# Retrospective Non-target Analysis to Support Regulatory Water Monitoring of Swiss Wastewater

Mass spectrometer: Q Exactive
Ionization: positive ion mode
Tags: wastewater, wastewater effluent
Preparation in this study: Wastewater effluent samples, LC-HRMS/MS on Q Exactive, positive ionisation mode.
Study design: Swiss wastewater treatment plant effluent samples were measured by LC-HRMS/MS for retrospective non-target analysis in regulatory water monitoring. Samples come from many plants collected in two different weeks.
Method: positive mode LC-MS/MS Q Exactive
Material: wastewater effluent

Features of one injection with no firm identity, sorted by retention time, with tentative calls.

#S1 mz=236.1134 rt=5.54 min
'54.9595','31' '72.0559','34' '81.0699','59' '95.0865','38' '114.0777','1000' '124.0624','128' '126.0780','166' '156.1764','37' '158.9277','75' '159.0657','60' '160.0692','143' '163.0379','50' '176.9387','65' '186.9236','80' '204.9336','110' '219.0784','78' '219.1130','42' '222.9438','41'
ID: Fragments with one fitting formula: 159.0657 C7H11O4+. No confident formula. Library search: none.

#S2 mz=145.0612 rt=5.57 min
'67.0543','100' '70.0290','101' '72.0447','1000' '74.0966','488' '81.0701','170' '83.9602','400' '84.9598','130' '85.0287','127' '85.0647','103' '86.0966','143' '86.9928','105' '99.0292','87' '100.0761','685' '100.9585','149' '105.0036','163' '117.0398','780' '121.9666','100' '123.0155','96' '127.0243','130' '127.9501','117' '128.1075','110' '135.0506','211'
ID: Best ion formula, uncertain: C5H9N2O3+. A better scan would help confirm this. Some main peaks are unassigned, so the spectrum may be mixed.

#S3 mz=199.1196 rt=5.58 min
'55.0546','27' '59.0495','96' [C3H7O+] '69.0702','118' [C5H9+] '74.0966','560' [C4H12N+] '83.0859','53' [C6H11+] '84.9599','32' '85.0763','41' [C4H9N2+] '100.0760','1000' [C5H10NO+] '111.1175','61' '115.0869','57' [C5H11N2O+] '122.9787','429' '135.0812','28' '139.0876','33' '140.0720','27' '142.0980','162' [C6H12N3O+] '153.1029','30' '156.0655','55' '157.0976','81' [C7H13N2O2+] '166.9690','40' '171.0885','134' [C6H11N4O2+] '181.0978','43' '184.9786','58'
ID: Ion C8H15N4O2+, likely [M+H]+ of C8H14N4O2; structure open.

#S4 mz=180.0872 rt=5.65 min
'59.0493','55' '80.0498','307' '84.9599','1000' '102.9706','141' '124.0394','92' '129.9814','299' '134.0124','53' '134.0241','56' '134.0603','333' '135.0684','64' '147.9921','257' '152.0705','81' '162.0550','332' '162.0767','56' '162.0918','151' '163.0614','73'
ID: Fragments with one fitting formula: 162.0767 C6H12NO4+, 59.0493 C3H7O+. No confident formula. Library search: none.

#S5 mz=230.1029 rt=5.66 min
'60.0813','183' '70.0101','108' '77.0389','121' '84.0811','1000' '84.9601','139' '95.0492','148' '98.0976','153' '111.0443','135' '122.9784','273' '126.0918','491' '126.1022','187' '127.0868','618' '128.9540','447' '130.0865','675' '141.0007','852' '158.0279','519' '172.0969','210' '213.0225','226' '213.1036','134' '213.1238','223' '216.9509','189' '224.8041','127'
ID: Best ion formula, uncertain: C10H16NO5+. Some main peaks are unassigned, so the spectrum may be mixed.

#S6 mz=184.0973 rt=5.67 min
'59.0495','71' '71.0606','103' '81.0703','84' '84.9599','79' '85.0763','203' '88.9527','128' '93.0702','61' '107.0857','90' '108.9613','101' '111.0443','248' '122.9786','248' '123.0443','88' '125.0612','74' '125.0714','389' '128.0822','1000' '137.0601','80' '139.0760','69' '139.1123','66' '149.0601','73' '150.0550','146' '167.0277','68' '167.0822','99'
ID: Best ion formula, uncertain: C9H14NO3+.

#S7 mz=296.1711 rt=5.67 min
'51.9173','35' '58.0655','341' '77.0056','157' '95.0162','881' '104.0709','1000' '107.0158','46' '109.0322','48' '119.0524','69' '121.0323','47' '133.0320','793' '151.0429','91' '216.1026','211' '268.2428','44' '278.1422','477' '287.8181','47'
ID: Fragments with one fitting formula: 104.0709 C4H10NO2+, 58.0655 C3H8N+. No confident formula. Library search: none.

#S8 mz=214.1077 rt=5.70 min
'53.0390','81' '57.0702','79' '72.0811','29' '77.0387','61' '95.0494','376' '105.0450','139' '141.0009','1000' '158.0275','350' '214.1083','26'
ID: Fragments with one fitting formula: 105.0450 C6H5N2+, 95.0494 C6H7O+, 77.0387 C6H5+, 57.0702 C4H9+, 53.0390 C4H5+. No confident formula. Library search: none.

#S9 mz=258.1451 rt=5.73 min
'70.0654','1000' [C4H8N+] '84.9600','41' '104.1075','46' [C5H14NO+] '112.0873','390' [C5H10N3+] '142.1232','78' [C8H16NO+] '176.1188','321' [C10H14N3+] '193.0805','43' '198.1133','52' [C10H16NO3+] '234.0623','41'
ID: Best ion formula, uncertain: C11H20N3O4+.

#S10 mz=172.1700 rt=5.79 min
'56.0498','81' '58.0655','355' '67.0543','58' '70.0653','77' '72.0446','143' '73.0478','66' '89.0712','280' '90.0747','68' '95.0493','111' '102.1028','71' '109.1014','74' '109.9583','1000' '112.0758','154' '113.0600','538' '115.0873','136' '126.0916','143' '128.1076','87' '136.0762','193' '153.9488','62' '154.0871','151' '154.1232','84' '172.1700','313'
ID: Best ion formula, uncertain: C10H22NO+. Some main peaks are unassigned, so the spectrum may be mixed.

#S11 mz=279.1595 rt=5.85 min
'55.0546','38' '57.0701','102' [C4H9+] '58.0654','31' '58.0734','29' '59.0494','41' [C3H7O+] '91.0542','31' '149.0237','1000' [C8H5O3+] '150.0271','835' '150.0774','36' '182.0567','25' '195.1992','25'
ID: Tentatively Dibutyl phthalate, CCCCOC(=O)c1ccccc1C(=O)OCCCC or a related isomer (C16H22O4, [M+H]+).
Structure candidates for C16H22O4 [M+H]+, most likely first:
  Dibutyl phthalate, CCCCOC(=O)c1ccccc1C(=O)OCCCC: 0.30
  Diisobutyl phthalate, CC(C)COC(=O)c1ccccc1C(=O)OCC(C)C: 0.09
  not listed: 0.61

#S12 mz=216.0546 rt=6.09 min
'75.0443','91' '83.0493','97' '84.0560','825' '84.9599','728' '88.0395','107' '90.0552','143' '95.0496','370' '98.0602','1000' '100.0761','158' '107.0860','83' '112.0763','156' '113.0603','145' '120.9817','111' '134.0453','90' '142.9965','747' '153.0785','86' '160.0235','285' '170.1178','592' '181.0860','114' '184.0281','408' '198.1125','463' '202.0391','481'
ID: Precursor loses CH4O to 184.0281. Fragments with one fitting formula: 113.0603 C6H9O2+, 112.0763 C6H10NO+, 100.0761 C5H10NO+, 98.0602 C5H8NO+, 95.0496 C6H7O+, 90.0552 C3H8NO2+, 88.0395 C3H6NO2+, 84.0560 C3H6N3+, 83.0493 C5H7O+, 75.0443 C3H7O2+. No confident formula. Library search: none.

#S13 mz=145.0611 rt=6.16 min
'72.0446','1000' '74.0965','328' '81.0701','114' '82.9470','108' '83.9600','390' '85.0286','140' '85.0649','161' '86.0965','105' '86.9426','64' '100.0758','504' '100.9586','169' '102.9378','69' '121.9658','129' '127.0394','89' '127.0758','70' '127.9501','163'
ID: Ion formula C5H9N2O3+; adduct and structure open. A better scan would help confirm this. Some main peaks are unassigned, so the spectrum may be mixed.

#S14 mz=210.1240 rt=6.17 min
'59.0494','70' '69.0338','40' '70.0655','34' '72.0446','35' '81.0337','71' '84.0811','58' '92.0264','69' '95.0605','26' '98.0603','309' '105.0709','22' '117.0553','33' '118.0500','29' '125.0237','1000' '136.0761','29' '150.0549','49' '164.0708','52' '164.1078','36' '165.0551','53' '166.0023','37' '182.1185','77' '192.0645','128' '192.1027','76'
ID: Fragments with one fitting formula: 98.0603 C5H8NO+, 84.0811 C5H10N+, 81.0337 C5H5O+, 59.0494 C3H7O+. No confident formula. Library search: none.

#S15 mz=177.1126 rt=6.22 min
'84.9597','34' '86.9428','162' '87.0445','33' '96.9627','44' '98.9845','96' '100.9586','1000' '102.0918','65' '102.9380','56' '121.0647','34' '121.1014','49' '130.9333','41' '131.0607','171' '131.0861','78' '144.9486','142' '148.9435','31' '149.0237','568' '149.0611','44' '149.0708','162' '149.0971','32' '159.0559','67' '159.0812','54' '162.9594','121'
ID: Fragments with one fitting formula: 131.0607 C8H7N2+, 102.0918 C5H12NO+. No confident formula. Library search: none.
